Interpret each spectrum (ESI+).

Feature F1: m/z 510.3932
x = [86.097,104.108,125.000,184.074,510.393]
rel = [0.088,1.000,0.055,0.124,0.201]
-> Probably LPC O-18:0, C26H56NO6P, as [M+H]+. Confidence 0.76. RT 6.9 min.
Peaks:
  m/z 86.097 C5H12N+
  m/z 104.108 C5H14NO+
  m/z 125.000 C2H6O4P+
  m/z 184.074 C5H15NO4P+
  m/z 510.393 C26H57NO6P+ precursor

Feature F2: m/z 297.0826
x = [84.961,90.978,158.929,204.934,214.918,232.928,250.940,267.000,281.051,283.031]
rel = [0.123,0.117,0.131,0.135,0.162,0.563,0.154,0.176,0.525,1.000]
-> Reads as siloxane background ion. A better scan would help confirm this. Confidence 0.93. RT 6.7 min.

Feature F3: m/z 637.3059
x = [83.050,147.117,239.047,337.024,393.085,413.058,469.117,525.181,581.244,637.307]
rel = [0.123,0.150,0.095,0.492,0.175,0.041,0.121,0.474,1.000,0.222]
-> Tentative composition C33H51O8P2+. Confidence 0.77. RT 8.8 min.
Peaks:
  m/z 83.050 C5H7O+
  m/z 147.117 C11H15+
  m/z 239.047 C11H12O4P+
  m/z 337.024 C11H15O8P2+
  m/z 413.058 C17H19O8P2+
  m/z 525.181 C25H35O8P2+ loss of C8H16
  m/z 581.244 C29H43O8P2+ loss of C4H8
  m/z 637.307 C33H51O8P2+ precursor

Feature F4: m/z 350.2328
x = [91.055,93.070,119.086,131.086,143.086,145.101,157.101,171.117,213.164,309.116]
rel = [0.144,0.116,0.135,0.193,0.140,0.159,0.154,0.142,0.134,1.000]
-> C20H32NO4+; most likely C20H28O4 as [M+NH4]+. No structure assigned. Confidence 0.78. RT 6.6 min.
Peaks:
  m/z 91.055 C7H7+
  m/z 93.070 C7H9+
  m/z 119.086 C9H11+
  m/z 131.086 C10H11+
  m/z 143.086 C11H11+
  m/z 145.101 C11H13+
  m/z 157.101 C12H13+ loss of C8H19NO4
  m/z 171.117 C13H15+ loss of C7H17NO4

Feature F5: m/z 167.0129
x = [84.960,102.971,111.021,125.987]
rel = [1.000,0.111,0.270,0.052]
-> Likely calcium adduct ion: CaC5H7N2O2+. Confidence 0.89. RT 7.8 min.

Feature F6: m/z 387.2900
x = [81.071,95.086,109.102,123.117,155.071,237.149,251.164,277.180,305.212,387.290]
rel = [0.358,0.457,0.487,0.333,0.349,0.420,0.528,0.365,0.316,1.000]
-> C25H39O3+; most likely C25H38O3 as [M+H]+. No structure assigned. Confidence 0.70. RT 8.3 min.
Peaks:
  m/z 81.071 C6H9+
  m/z 95.086 C7H11+
  m/z 109.102 C8H13+
  m/z 123.117 C9H15+
  m/z 155.071 C8H11O3+
  m/z 237.149 C14H21O3+ loss of C11H18
  m/z 305.212 C19H29O3+ loss of C6H10
  m/z 387.290 C25H39O3+ precursor
Structure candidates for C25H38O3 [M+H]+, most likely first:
  Luffariellolide, CC(=CCCC1=CC(=O)OC1O)CCC=C(C)CCC1=C(C)CCCC1(C)C (40%)
  CC(=CCC(O)C1=CC(=O)OC1)CCC=C(C)CCC1=C(C)CCCC1(C)C (3%)
  CC(=CCCC(C=O)=CC(=O)O)CCC=C(C)CCC1=C(C)CCCC1(C)C (3%)
  none of these (54%)

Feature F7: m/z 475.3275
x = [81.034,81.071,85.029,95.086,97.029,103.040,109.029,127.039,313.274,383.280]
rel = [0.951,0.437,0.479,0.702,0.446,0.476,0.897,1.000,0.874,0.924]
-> Tentative composition C25H47O8+. This ion alone may not settle the call. Confidence 0.81. RT 6.5 min.
Peaks:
  m/z 81.034 C5H5O+
  m/z 81.071 C6H9+
  m/z 85.029 C4H5O2+
  m/z 95.086 C7H11+
  m/z 97.029 C5H5O2+
  m/z 103.040 C4H7O3+
  m/z 109.029 C6H5O2+
  m/z 127.039 C6H7O3+
  m/z 313.274 C19H37O3+ loss of C6H10O5
  m/z 383.280 C22H39O5+ loss of C3H8O3

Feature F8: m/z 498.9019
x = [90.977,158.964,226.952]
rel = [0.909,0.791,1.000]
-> Likely salt cluster ion: C7H3O10F6Na6+. Confidence 0.96. RT 9.2 min.

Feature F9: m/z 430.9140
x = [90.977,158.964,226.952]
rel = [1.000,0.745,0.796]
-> Likely salt cluster ion: C6H6O12Na7+. Confidence 0.84. RT 7.2 min.

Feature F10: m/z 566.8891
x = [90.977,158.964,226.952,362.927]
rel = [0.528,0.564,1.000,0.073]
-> Reads as inorganic or metal-containing ion. Confidence 0.80. RT 9.7 min.

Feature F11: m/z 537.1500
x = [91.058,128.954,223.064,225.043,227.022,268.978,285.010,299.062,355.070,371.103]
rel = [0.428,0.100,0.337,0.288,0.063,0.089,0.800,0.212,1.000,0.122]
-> Reads as siloxane background ion. Confidence 0.95. RT 9.1 min.

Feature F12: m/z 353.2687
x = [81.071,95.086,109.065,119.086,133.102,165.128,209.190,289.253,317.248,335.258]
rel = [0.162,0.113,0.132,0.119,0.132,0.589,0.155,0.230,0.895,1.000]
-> C21H37O4+; most likely C21H36O4 as [M+H]+. No structure assigned. Confidence 0.89. RT 6.7 min.
Peaks:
  m/z 81.071 C6H9+
  m/z 95.086 C7H11+
  m/z 109.065 C7H9O+
  m/z 119.086 C9H11+
  m/z 133.102 C10H13+
  m/z 165.128 C11H17O+ loss of C10H20O3
  m/z 209.190 C14H25O+ loss of C7H12O3
  m/z 317.248 C21H33O2+ loss of 2 H2O

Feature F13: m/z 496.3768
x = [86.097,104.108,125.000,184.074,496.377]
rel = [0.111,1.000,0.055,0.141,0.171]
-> Probably LPC O-17:0, C25H54NO6P, as [M+H]+. Confidence 0.80. RT 6.4 min.
Peaks:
  m/z 86.097 C5H12N+
  m/z 104.108 C5H14NO+
  m/z 125.000 C2H6O4P+
  m/z 184.074 C5H15NO4P+
  m/z 496.377 C25H55NO6P+ precursor

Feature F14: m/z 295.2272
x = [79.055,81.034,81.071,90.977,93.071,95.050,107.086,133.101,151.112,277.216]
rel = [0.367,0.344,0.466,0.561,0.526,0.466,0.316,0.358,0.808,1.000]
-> Probably FA 18:3;O, C18H30O3, as [M+H]+. Confidence 0.79. RT 6.5 min.
Peaks:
  m/z 79.055 C6H7+
  m/z 81.034 C5H5O+
  m/z 81.071 C6H9+
  m/z 93.071 C7H9+
  m/z 95.050 C6H7O+
  m/z 107.086 C8H11+ loss of C10H20O3
  m/z 133.101 C10H13+ loss of C8H18O3
  m/z 151.112 C10H15O+ loss of C8H16O2
  m/z 277.216 C18H29O2+ loss of H2O

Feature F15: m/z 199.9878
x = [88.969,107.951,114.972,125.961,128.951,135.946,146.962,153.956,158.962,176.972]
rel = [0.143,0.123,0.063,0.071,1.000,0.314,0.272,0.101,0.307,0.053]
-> Reads as inorganic or metal-containing ion. Confidence 0.80. RT 6.0 min.

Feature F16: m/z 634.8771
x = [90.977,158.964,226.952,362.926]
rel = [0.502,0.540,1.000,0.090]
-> Reads as inorganic or metal-containing ion. Confidence 0.80. RT 9.2 min.

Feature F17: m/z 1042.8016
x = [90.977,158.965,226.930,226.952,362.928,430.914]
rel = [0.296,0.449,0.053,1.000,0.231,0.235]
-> Likely salt cluster ion: C15H11O26F6Na14+. Confidence 0.90. RT 9.8 min.

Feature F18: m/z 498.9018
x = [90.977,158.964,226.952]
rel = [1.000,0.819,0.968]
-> Likely salt cluster ion: C7H3O10F6Na6+. Confidence 0.96. RT 8.3 min.

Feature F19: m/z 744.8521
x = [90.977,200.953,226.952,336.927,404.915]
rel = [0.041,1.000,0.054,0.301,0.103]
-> Likely salt cluster ion: C8H13O22PNa11+. Confidence 0.62. RT 9.7 min.

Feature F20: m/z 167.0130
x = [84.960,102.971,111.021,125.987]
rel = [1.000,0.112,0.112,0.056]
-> Reads as inorganic or metal-containing ion. Confidence 0.80. RT 6.6 min.

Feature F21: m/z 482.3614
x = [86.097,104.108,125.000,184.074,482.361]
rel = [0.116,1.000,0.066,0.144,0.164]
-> Probably LPC O-16:0, C24H52NO6P, as [M+H]+. Confidence 0.84. RT 5.9 min.
Peaks:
  m/z 86.097 C5H12N+
  m/z 104.108 C5H14NO+
  m/z 125.000 C2H6O4P+
  m/z 184.074 C5H15NO4P+
  m/z 482.361 C24H53NO6P+ precursor

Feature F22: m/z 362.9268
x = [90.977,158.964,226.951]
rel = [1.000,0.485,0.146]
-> Likely salt cluster ion: C5H5O10Na6+. Confidence 0.94. RT 7.7 min.

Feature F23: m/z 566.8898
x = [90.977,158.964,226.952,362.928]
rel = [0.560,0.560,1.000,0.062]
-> Reads as inorganic or metal-containing ion. Confidence 0.80. RT 8.8 min.

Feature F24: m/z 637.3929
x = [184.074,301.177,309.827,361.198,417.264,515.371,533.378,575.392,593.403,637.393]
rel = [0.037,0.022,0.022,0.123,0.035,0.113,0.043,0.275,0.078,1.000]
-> C33H58NaO10+; most likely C33H58O10 as [M+Na]+. No structure assigned. RT 7.1 min.

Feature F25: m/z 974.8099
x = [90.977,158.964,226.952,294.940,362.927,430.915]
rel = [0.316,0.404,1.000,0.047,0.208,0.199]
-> Likely salt cluster ion: C14H10O24F6Na13+. Confidence 0.88. RT 9.7 min.

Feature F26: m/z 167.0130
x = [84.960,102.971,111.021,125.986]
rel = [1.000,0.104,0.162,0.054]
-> Reads as inorganic or metal-containing ion. Confidence 0.80. RT 7.2 min.

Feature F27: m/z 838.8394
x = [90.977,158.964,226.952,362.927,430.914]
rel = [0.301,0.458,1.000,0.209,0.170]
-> Likely salt cluster ion: C12H8O20F6Na11+. A better scan would help confirm this. Confidence 0.88. RT 9.2 min.

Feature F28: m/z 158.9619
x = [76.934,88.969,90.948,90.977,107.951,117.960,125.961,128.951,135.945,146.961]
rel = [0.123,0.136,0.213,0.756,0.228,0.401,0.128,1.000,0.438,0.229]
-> Reads as inorganic or metal-containing ion. Confidence 0.80. RT 6.4 min.

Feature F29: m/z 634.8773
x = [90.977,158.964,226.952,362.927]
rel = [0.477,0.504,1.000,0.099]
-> Reads as inorganic or metal-containing ion. Confidence 0.80. RT 8.9 min.

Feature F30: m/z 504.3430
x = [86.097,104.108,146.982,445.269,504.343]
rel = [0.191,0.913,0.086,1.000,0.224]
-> A weak lead: LPC O-16:0, C24H52NO6P, [M+Na]+. Confidence 0.64. RT 6.0 min.
Peaks:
  m/z 86.097 C5H12N+
  m/z 104.108 C5H14NO+
  m/z 146.982 C2H5NaO4P+
  m/z 445.269 C21H43NaO6P+ loss of C3H9N
  m/z 504.343 C24H52NNaO6P+ precursor

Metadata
Organism or sample type: Stachytarpheta cayennensis
Instrument: Q Exactive
Latitude and longitude as deposited: 21.64 N, 158.07 W
Method: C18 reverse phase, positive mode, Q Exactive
Extract: methanol-water (4:1)
Material: plant
Dataset: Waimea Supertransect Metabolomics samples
